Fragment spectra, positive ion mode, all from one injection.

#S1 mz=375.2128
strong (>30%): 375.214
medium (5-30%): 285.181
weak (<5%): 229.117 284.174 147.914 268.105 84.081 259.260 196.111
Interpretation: By mass alone: 84.081 C5H10N+. Tentative formulas, best first: C17H31N2O7+ 0.12. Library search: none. RT = 0.4 min

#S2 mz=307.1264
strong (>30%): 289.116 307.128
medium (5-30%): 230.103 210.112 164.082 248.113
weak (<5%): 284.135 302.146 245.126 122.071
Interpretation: Ion C13H20N2NaO5+, likely [M+Na]+ of C13H20N2O5; structure open. RT = 0.5 min.
Peak assignments: 210.112: C11H16NO3+ (C2H4NNaO2 lost); 230.103: C10H16NO5+ (C3H4NNa lost); 289.116: C13H18N2NaO4+ (H2O lost); 307.128: C13H20N2NaO5+ (precursor)
Possible structures for C13H20N2O5 [M+Na]+ (probability): Palythene, CC=CNC1=C(OC)C(=NCC(=O)O)CC(O)(CO)C1 (0.19); COC1=C(NCC(=O)O)CCCCCC1=NCC(=O)O (0.05); other (0.76)

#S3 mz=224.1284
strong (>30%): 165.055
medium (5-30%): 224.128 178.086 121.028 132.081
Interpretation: Ion C12H18NO3+, likely [M]+ of C12H18NO3; structure open. RT = 0.5 min.
Peak assignments: 121.028: C7H5O2+; 132.081: C9H10N+ (C3H8O3 lost); 165.055: C9H9O3+ (C3H9N lost); 178.086: C10H12NO2+ (C2H6O lost); 224.128: C12H18NO3+ (precursor)
Possible structures for C12H18NO3 [M]+ (probability): 4-Hydroxybenzoylcholine, C[N+](C)(C)CCOC(=O)c1ccc(O)cc1 (0.31); other (0.69)

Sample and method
Organism or sample type: Homo sapiens
Instrument: Q Exactive
Time: day 5
Treatment: bacteriophage therapy with antibiotics
Method: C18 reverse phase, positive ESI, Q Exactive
Clinical group: Staphylococcus aureus device infection
Material: feces swab
Extract: ethanol-water (9:1)
Title: Bacteriophage
Tags: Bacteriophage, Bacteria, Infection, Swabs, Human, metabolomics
